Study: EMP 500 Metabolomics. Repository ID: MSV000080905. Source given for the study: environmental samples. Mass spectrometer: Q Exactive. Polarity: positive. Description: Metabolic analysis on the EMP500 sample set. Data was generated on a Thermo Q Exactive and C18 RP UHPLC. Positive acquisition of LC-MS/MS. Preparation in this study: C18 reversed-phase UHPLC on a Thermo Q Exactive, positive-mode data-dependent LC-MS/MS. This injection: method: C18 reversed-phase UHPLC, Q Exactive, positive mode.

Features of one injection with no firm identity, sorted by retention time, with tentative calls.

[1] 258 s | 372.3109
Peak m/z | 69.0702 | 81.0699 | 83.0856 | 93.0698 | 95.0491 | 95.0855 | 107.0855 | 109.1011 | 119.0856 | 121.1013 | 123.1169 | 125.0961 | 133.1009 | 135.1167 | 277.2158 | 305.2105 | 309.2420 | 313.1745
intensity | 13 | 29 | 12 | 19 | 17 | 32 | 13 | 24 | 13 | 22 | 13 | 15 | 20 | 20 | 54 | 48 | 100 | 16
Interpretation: Ion formula probably C21H42NO4+. Confidence 0.86.
Fragment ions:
  69.0702 C5H9+
  81.0699 C6H9+
  83.0856 C6H11+
  93.0698 C7H9+
  95.0491 C6H7O+
  95.0855 C7H11+
  107.0855 C8H11+
  109.1011 C8H13+
  119.0856 C9H11+
  121.1013 C9H13+
  123.1169 C9H15+
  125.0961 C8H13O+
  133.1009 C10H13+
  135.1167 C10H15+
  277.2158 C18H29O2+ (loss of C3H13NO2)
  309.2420 C19H33O3+ (loss of C2H9NO)

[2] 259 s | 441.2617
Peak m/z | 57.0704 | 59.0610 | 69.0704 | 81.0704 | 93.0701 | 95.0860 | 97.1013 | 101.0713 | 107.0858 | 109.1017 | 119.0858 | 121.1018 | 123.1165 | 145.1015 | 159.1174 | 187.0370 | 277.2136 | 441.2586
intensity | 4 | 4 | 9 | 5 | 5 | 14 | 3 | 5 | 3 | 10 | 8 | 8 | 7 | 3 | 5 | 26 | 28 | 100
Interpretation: Ion formula probably C25H38NaO5+. Confidence 0.61.
Fragment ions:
  57.0704 C4H9+
  69.0704 C5H9+
  81.0704 C6H9+
  93.0701 C7H9+
  95.0860 C7H11+
  97.1013 C7H13+
  107.0858 C8H11+
  109.1017 C8H13+
  119.0858 C9H11+
  121.1018 C9H13+
  123.1165 C9H15+
  145.1015 C11H13+
  159.1174 C12H15+
  187.0370 C9H8NaO3+
  277.2136 C16H30NaO2+
  441.2586 C25H38NaO5+ (precursor)

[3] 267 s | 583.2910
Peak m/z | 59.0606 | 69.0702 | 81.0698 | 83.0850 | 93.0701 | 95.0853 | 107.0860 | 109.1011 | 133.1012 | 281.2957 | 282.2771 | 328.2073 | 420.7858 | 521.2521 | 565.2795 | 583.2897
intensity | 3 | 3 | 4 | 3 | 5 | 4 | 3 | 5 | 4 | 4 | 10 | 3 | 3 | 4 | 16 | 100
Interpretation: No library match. Candidate ion formulas, none certain: C34H39N4O5+, score 0.18. Precursor loses H2O to 565.2795. Small ions: 133.1012 C10H13+, 109.1011 C8H13+, 107.0860 C8H11+, 95.0853 C7H11+, 93.0701 C7H9+, 83.0850 C6H11+, 81.0698 C6H9+, 69.0702 C5H9+, 59.0606 C2H7N2+.

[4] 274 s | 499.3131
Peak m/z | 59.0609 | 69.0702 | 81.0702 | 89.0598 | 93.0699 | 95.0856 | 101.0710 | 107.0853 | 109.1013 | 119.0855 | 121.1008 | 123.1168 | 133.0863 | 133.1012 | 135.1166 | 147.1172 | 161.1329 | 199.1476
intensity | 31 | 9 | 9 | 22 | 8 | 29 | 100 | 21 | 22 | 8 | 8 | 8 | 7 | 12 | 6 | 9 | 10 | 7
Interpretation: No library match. Candidate ion formulas, none certain: C24H43N4O7+, score 0.10. Small ions: 161.1329 C12H17+, 147.1172 C11H15+, 135.1166 C10H15+, 133.1012 C10H13+, 133.0863 C6H13O3+, 123.1168 C9H15+, 121.1008 C9H13+, 119.0855 C9H11+, 109.1013 C8H13+, 107.0853 C8H11+, 101.0710 C4H9N2O+, 95.0856 C7H11+, 93.0699 C7H9+, 89.0598 C4H9O2+, 81.0702 C6H9+, 69.0702 C5H9+, 59.0609 C2H7N2+. Commonly read as 89.0598 (polyethylene glycol unit), though other structures fit.

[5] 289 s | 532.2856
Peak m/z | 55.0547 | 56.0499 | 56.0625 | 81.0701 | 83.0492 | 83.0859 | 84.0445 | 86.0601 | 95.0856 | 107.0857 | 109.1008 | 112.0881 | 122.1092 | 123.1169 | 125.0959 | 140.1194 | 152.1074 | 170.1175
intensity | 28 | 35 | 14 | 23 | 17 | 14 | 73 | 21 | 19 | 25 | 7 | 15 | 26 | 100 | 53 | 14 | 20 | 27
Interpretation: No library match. Candidate ion formulas, none certain: C36H38NO3+, score 0.15. Small ions: 152.1074 C9H14NO+, 123.1169 C9H15+, 109.1008 C8H13+, 107.0857 C8H11+, 95.0856 C7H11+, 86.0601 C4H8NO+, 84.0445 C4H6NO+, 83.0859 C6H11+, 83.0492 C5H7O+, 81.0701 C6H9+, 56.0499 C3H6N+, 55.0547 C4H7+. Commonly read as 84.0445 (glutamate or glutamine fragment), though other structures fit.

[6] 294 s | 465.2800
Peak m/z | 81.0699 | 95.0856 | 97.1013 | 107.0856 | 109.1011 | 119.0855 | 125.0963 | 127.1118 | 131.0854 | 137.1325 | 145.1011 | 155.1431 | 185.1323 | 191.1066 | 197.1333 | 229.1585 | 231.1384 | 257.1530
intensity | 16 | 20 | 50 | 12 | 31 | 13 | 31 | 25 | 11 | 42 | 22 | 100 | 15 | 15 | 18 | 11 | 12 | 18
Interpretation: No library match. Candidate ion formulas, none certain: C21H41N2O9+, score 0.31; C33H37O2+, score 0.12. Small ions: 155.1431 C10H19O+, 145.1011 C11H13+, 137.1325 C10H17+, 131.0854 C10H11+, 125.0963 C8H13O+, 119.0855 C9H11+, 109.1011 C8H13+, 107.0856 C8H11+, 97.1013 C7H13+, 95.0856 C7H11+, 81.0699 C6H9+.

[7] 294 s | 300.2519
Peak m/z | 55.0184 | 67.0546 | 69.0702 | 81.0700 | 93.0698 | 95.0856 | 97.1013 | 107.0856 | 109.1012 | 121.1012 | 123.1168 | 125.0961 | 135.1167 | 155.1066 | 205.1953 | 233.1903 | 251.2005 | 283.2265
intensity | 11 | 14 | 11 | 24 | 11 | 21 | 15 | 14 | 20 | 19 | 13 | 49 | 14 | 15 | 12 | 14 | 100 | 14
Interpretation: A weak lead: FA 16:2;O methyl ester, C17H30O3, [M+NH4]+. Confidence 0.68.
Fragment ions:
  55.0184 C3H3O+
  67.0546 C5H7+
  69.0702 C5H9+
  81.0700 C6H9+
  93.0698 C7H9+
  95.0856 C7H11+
  97.1013 C7H13+
  107.0856 C8H11+
  109.1012 C8H13+
  121.1012 C9H13+
  123.1168 C9H15+
  125.0961 C8H13O+
  135.1167 C10H15+
  155.1066 C9H15O2+
  205.1953 C15H25+ (loss of C2H9NO3)
  233.1903 C16H25O+ (loss of CH9NO2)
  251.2005 C16H27O2+ (loss of CH7NO)
  283.2265 C17H31O3+ (loss of NH3)

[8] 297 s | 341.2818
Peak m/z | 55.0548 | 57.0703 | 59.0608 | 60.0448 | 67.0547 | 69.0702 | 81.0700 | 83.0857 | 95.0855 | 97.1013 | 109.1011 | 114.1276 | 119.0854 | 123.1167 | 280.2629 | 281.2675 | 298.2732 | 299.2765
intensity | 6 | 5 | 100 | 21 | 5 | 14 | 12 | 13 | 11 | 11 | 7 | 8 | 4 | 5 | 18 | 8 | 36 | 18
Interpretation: Ion formula probably C24H37O+. A better scan would help confirm this. Some main peaks are unassigned, so the spectrum may be mixed.

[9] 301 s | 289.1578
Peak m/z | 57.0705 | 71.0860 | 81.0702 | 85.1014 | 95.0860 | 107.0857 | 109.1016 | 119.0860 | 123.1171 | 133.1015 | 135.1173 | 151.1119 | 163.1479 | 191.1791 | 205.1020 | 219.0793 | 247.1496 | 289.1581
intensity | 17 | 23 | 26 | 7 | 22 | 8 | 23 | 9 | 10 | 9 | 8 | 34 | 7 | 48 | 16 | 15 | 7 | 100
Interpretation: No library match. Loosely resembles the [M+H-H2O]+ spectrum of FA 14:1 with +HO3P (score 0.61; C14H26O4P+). Formula: undetermined. Small ions: 163.1479 C12H19+, 151.1119 C10H15O+, 135.1173 C10H15+, 133.1015 C10H13+, 123.1171 C9H15+, 119.0860 C9H11+, 109.1016 C8H13+, 107.0857 C8H11+, 95.0860 C7H11+, 85.1014 C6H13+, 81.0702 C6H9+, 71.0860 C5H11+, 57.0705 C4H9+.

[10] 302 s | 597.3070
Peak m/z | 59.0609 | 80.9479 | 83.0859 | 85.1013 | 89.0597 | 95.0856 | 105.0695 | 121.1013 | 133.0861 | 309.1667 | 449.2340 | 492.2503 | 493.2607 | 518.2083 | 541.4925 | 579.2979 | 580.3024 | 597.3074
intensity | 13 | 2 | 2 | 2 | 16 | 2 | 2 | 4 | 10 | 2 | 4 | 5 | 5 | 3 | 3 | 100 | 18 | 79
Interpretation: Ion formula probably C35H41N4O5+. Class: Tetrapyrroles and derivatives. Confidence 0.78.
Fragment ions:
  59.0609 C2H7N2+
  492.2503 C28H34N3O5+
  493.2607 C31H33N4O2+
  579.2979 C35H39N4O4+ (loss of H2O)
  597.3074 C35H41N4O5+ (precursor)
Chance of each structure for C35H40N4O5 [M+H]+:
  16% CCC1=C(CO)c2cc3nc(c(C)c4[nH]c(c5c6[nH]c(cc1n2)c(CC)c6C(O)=C5)C(CCC(=O)O)C4C)C(C)=C3C(C)O
  10% CCC1=C(CO)c2cc3[nH]c(c(C)c4nc(c5c6[nH]c(cc1n2)c(CC)c6C(O)=C5)C(CCC(=O)O)C4C)c(C)c3C(C)O
  6% C#CC1C2=Cc3[nH]c(c(CC)c3C)C=c3[nH]c4c(c3C)C(O)C(C(=O)OC)C=4C3NC(=CC(=C1C)N2)C(C)C3CCC(=O)O
  5% C=Cc1c(C)c2cc3nc(c4c5nc(cc6[nH]c(cc1[nH]2)c(C)c6CC)C(C)C5C(=O)C4C(=O)OC)C(CCC(O)O)C3C
  63% something else

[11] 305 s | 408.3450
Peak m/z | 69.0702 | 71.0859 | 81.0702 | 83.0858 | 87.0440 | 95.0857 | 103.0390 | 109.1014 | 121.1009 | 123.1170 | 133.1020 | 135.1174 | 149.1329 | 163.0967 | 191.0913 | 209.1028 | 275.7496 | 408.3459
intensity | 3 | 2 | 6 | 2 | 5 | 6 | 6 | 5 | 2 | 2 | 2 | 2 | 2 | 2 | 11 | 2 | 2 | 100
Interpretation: The ion is C23H47NNaO3+. Class: Fatty Acyls. This ion alone may not settle the call. Confidence 0.97.
Fragment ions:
  69.0702 C5H9+
  71.0859 C5H11+
  81.0702 C6H9+
  83.0858 C6H11+
  87.0440 C4H7O2+
  95.0857 C7H11+
  103.0390 C4H7O3+
  109.1014 C8H13+
  121.1009 C9H13+
  123.1170 C9H15+
  133.1020 C10H13+
  135.1174 C10H15+
  149.1329 C11H17+
  408.3459 C23H47NNaO3+ (precursor)

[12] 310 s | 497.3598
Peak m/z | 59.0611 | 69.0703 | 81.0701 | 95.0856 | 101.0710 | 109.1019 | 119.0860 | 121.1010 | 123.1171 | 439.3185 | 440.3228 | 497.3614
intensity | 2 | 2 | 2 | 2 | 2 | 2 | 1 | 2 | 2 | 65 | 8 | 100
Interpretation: Ion formula probably C30H50NaO4+. Confidence 0.79.
Fragment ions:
  439.3185 C27H44NaO3+ (loss of C3H6O)
  497.3614 C30H50NaO4+ (precursor)
Chance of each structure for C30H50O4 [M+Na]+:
  16% eichlerianic acid, C=C(C)C1CCC2(C)C(CCC3C(C4(C)CCC(C(C)(C)O)O4)CCC32C)C1(C)CCC(=O)O
  84% something else

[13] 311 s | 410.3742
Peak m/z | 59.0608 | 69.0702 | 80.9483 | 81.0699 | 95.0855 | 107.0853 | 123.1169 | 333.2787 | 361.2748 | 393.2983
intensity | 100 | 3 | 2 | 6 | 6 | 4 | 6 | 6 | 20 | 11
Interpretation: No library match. Formula: undetermined. Small ions: 123.1169 C9H15+, 95.0855 C7H11+, 81.0699 C6H9+, 59.0608 C2H7N2+.

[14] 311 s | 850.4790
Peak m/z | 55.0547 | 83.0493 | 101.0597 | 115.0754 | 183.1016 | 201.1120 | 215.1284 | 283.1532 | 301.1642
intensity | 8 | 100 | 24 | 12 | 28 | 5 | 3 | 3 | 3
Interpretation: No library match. Formula: undetermined. Small ions: 101.0597 C5H9O2+, 83.0493 C5H7O+, 55.0547 C4H7+.

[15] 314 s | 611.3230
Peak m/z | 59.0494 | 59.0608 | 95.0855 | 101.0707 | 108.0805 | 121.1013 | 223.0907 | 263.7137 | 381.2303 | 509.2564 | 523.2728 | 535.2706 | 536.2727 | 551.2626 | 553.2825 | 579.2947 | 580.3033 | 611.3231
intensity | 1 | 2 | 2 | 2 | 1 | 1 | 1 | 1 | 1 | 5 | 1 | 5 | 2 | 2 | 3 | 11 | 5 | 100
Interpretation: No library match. Formula: undetermined. Small ions: 121.1013 C9H13+, 108.0805 C7H10N+, 101.0707 C4H9N2O+, 95.0855 C7H11+, 59.0608 C2H7N2+, 59.0494 C3H7O+.

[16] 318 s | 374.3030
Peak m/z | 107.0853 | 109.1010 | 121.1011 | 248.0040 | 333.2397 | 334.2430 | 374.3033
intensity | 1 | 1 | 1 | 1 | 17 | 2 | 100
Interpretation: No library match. Formula: undetermined. Small ions: 121.1011 C9H13+, 109.1010 C8H13+.

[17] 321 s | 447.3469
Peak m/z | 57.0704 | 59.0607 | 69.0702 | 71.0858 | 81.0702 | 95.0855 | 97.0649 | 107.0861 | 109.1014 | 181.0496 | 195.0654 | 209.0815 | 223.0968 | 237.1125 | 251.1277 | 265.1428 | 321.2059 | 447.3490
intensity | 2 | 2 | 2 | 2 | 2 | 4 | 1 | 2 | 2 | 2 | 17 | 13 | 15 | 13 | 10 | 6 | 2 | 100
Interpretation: Ion formula probably C28H47O4+. A better scan would help confirm this. Confidence 0.75.
Fragment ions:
  57.0704 C4H9+
  69.0702 C5H9+
  71.0858 C5H11+
  81.0702 C6H9+
  95.0855 C7H11+
  97.0649 C6H9O+
  107.0861 C8H11+
  109.1014 C8H13+
  181.0496 C9H9O4+
  195.0654 C10H11O4+
  209.0815 C11H13O4+
  223.0968 C12H15O4+
  237.1125 C13H17O4+
  251.1277 C14H19O4+
  265.1428 C15H21O4+
  321.2059 C19H29O4+
  447.3490 C28H47O4+ (precursor)

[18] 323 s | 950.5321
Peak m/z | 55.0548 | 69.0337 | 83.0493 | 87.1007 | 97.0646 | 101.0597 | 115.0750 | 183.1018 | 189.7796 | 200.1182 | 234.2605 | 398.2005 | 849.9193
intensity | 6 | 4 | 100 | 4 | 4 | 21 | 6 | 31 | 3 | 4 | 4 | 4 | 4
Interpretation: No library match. Formula: undetermined. Small ions: 83.0493 C5H7O+, 55.0548 C4H7+.

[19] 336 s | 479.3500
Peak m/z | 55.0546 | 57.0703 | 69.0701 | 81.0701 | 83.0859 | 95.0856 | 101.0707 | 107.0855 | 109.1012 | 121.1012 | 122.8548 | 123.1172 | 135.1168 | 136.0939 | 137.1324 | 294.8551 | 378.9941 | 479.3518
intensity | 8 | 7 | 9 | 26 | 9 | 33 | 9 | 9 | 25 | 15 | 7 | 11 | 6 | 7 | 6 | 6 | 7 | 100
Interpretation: Likely formula C30H48O3 ([M+Na]+, ion C30H48NaO3+). A better scan would help confirm this. Confidence 0.77.
Fragment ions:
  55.0546 C4H7+
  57.0703 C4H9+
  69.0701 C5H9+
  81.0701 C6H9+
  83.0859 C6H11+
  95.0856 C7H11+
  107.0855 C8H11+
  109.1012 C8H13+
  121.1012 C9H13+
  123.1172 C9H15+
  135.1168 C10H15+
  137.1324 C10H17+
  479.3518 C30H48NaO3+ (precursor)

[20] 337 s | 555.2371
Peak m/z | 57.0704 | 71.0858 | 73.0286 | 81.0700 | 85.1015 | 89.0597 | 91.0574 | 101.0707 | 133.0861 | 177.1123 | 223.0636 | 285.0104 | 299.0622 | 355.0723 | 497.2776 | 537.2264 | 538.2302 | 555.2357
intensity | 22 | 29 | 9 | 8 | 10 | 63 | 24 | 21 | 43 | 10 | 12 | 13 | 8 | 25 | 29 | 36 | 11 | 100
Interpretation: Ion formula probably C33H32N4NaO3+. This ion alone may not settle the call. Confidence 0.72.
Fragment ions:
  57.0704 C4H9+
  71.0858 C5H11+
  73.0286 C3H5O2+
  81.0700 C6H9+
  85.1015 C6H13+
  101.0707 C4H9N2O+
  223.0636 C14H9NO2+•
  537.2264 C33H30N4NaO2+ (loss of H2O)
  555.2357 C33H32N4NaO3+ (precursor)

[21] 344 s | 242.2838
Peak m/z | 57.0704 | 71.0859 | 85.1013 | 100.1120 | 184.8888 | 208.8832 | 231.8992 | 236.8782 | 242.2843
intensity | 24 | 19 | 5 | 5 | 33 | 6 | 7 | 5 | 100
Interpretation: The ion is C16H36N+. Class: Organonitrogen compounds. Confidence 1.00.
Fragment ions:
  57.0704 C4H9+
  71.0859 C5H11+
  85.1013 C6H13+
  100.1120 C6H14N+
  242.2843 C16H36N+ (precursor)

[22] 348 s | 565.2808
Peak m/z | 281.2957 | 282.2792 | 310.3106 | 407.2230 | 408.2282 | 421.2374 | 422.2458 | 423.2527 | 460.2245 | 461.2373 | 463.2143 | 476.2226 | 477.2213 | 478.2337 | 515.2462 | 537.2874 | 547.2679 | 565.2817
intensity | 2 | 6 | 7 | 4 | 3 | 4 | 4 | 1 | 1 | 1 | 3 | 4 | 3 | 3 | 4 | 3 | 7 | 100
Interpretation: Ion formula probably C34H37N4O4+. Class: Tetrapyrroles and derivatives. Confidence 0.82.
Fragment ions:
  408.2282 C24H30N3O3+
  460.2245 C27H30N3O4+
  461.2373 C32H31NO2+•
  463.2143 C29H27N4O2+
  476.2226 C32H30NO3+ (loss of C2H7N3O)
  477.2213 C34H27N3+•
  515.2462 C33H31N4O2+ (loss of CH6O2)
  537.2874 C33H37N4O3+ (loss of CO)
  547.2679 C34H35N4O3+ (loss of H2O)
  565.2817 C34H37N4O4+ (precursor)

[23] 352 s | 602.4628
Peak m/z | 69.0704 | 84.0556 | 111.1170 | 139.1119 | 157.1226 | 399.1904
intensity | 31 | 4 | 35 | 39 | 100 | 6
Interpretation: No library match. Candidate ion formulas, none certain: C33H64NO8+, score 0.68. Assuming C33H64NO8+: fragments: 157.1226 C9H17O2+, 139.1119 C9H15O+, 111.1170 C8H15+, 69.0704 C5H9+.

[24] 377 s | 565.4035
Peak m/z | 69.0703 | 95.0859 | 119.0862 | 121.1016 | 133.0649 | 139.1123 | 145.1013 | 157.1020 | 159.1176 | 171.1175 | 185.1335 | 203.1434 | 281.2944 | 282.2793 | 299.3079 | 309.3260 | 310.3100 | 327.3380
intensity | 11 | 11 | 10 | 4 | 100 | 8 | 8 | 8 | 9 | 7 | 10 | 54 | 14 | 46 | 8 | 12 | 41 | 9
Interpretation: [M+H]+ of C40H52O2; best candidate, uncertain: Canthaxanthin (Euglenanone), CC(C=CC=C(C)C=CC1=C(C)C(=O)CCC1(C)C)=CC=CC=C(C)C=CC=C(C)C=CC1=C(C)C(=O)CCC1(C)C. Class: Prenol lipids. Confidence 0.55.
Fragment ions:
  69.0703 C5H9+
  95.0859 C7H11+
  119.0862 C9H11+
  133.0649 C9H9O+
  139.1123 C9H15O+
  145.1013 C11H13+
  157.1020 C12H13+
  159.1176 C12H15+
  171.1175 C13H15+
  185.1335 C14H17+
  203.1434 C14H19O+
Chance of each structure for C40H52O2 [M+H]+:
  55% Canthaxanthin (Euglenanone), CC(C=CC=C(C)C=CC1=C(C)C(=O)CCC1(C)C)=CC=CC=C(C)C=CC=C(C)C=CC1=C(C)C(=O)CCC1(C)C
  11% CC(C=CC=C(C)C=CC1=CC(=O)C(C)CC1(C)C)=CC=CC=C(C)C=CC=C(C)C=CC1=C(C)C(=O)CCC1(C)C
  34% something else

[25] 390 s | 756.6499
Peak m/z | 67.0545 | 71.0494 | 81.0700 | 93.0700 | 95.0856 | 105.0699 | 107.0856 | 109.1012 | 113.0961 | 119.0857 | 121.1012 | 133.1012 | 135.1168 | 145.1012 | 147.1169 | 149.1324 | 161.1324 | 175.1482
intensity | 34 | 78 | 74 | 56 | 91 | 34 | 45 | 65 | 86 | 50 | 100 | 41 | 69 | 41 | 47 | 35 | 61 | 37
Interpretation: Ion formula probably C48H86NO5+. Confidence 0.63.
Fragment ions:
  67.0545 C5H7+
  71.0494 C4H7O+
  81.0700 C6H9+
  93.0700 C7H9+
  95.0856 C7H11+
  105.0699 C8H9+
  107.0856 C8H11+
  109.1012 C8H13+
  113.0961 C7H13O+
  119.0857 C9H11+
  121.1012 C9H13+
  133.1012 C10H13+
  135.1168 C10H15+
  145.1012 C11H13+
  147.1169 C11H15+
  149.1324 C11H17+
  161.1324 C12H17+
  175.1482 C13H19+

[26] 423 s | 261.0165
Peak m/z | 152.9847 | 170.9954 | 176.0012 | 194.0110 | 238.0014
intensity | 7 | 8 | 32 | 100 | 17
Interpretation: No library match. Candidate ion formulas, none certain: C8H9N2O6S+, score 0.20.

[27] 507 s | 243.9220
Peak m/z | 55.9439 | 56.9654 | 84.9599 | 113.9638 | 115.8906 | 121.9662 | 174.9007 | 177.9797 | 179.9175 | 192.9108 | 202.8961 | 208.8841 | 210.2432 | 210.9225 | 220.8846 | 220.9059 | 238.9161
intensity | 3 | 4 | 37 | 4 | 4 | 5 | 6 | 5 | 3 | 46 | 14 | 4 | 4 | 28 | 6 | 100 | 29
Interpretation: Reads as inorganic or metal-containing ion. Confidence 0.80.
